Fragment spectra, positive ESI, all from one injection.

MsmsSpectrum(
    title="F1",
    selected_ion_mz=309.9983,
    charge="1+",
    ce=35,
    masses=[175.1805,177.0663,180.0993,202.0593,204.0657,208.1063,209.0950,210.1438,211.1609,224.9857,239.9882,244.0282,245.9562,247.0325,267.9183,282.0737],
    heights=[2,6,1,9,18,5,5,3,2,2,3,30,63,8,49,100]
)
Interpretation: Likely inorganic or metal-containing ion. A better scan would help confirm this. Elutes at 2.5 min.

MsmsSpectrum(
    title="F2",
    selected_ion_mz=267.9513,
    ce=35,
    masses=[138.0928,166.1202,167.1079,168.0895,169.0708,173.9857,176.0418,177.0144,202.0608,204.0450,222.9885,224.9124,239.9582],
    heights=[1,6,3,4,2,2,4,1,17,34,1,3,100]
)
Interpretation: Likely inorganic or metal-containing ion. A better scan would help confirm this. Elutes at 2.6 min.

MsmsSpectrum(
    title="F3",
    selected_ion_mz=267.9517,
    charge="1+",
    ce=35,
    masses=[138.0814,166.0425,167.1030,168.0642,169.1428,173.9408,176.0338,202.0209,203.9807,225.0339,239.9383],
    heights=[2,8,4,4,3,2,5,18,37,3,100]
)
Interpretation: Likely inorganic or metal-containing ion. A better scan would help confirm this. Elutes at 2.7 min.

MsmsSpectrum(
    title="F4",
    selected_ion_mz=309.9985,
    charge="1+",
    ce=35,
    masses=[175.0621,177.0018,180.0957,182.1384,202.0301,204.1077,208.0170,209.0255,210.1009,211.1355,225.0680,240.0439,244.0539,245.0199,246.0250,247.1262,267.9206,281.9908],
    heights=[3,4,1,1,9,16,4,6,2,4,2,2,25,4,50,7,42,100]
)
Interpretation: Likely inorganic or metal-containing ion. A better scan would help confirm this. Elutes at 2.7 min.

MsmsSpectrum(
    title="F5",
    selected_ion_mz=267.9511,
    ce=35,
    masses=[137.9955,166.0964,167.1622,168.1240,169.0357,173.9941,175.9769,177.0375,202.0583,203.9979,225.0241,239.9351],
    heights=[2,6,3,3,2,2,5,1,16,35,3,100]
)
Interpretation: Likely inorganic or metal-containing ion. A better scan would help confirm this. Elutes at 2.7 min.

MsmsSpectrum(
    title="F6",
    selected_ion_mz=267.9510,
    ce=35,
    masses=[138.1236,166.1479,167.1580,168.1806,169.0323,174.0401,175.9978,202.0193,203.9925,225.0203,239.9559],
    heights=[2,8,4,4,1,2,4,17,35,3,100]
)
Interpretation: Likely inorganic or metal-containing ion. A better scan would help confirm this. Elutes at 2.6 min.

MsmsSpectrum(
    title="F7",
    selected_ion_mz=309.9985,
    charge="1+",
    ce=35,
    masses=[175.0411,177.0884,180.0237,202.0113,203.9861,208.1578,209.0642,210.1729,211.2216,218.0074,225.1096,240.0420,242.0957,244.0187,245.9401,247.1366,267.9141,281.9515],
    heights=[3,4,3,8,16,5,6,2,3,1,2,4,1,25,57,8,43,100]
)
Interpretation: Likely inorganic or metal-containing ion. A better scan would help confirm this. Elutes at 2.6 min.

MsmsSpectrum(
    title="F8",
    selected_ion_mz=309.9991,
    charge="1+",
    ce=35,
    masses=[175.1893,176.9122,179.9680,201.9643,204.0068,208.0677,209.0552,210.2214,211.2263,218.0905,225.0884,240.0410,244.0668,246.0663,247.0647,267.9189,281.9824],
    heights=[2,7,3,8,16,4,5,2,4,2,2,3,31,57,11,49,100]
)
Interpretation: Likely inorganic or metal-containing ion. A better scan would help confirm this. Elutes at 2.6 min.

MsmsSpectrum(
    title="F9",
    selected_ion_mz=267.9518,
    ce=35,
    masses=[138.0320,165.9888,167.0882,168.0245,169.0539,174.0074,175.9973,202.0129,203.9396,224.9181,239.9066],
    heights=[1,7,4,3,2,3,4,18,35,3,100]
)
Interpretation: Likely inorganic or metal-containing ion. Elutes at 2.7 min.

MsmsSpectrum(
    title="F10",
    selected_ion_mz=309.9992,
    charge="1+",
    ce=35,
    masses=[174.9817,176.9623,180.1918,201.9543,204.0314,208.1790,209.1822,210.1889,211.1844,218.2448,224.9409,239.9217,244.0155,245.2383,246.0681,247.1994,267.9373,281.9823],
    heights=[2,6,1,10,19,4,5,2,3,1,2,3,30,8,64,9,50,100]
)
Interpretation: Likely inorganic or metal-containing ion. A better scan would help confirm this. Elutes at 2.7 min.

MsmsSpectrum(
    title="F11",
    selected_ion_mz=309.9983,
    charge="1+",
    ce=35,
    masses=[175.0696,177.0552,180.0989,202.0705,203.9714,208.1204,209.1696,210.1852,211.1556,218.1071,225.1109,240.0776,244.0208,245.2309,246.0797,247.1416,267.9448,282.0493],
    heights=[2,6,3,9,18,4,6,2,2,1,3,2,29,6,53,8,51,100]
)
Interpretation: Likely inorganic or metal-containing ion. A better scan would help confirm this. Elutes at 2.6 min.

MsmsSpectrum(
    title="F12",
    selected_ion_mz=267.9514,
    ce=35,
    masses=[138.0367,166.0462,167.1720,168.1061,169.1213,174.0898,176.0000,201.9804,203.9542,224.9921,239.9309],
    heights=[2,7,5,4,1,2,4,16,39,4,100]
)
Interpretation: Likely inorganic or metal-containing ion. A better scan would help confirm this. Elutes at 2.6 min.

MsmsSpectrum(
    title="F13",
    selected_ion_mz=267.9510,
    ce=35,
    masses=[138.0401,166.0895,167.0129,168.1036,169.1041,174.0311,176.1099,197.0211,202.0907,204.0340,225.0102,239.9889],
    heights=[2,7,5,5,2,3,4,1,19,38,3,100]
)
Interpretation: Likely inorganic or metal-containing ion. A better scan would help confirm this. Elutes at 2.6 min.

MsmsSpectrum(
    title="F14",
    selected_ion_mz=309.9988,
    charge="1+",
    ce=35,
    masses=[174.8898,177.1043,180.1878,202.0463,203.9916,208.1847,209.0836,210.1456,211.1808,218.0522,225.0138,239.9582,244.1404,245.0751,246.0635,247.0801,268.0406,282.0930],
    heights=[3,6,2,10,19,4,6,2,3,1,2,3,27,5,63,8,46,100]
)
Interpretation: Likely inorganic or metal-containing ion. A better scan would help confirm this. Elutes at 2.6 min.

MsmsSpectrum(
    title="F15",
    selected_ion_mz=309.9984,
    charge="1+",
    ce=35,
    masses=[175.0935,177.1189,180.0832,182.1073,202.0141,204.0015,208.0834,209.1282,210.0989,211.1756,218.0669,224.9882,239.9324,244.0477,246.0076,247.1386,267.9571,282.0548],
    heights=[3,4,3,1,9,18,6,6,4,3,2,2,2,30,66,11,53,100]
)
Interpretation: Likely inorganic or metal-containing ion. A better scan would help confirm this. Elutes at 2.7 min.

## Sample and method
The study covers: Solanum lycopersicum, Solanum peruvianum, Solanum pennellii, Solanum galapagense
Instrument: LTQ-FT (Thermo Fisher Scientific)
Run details: organism: Solanum pimpinellifolium; tissue: fruit; cultivar: LA1589
Dataset: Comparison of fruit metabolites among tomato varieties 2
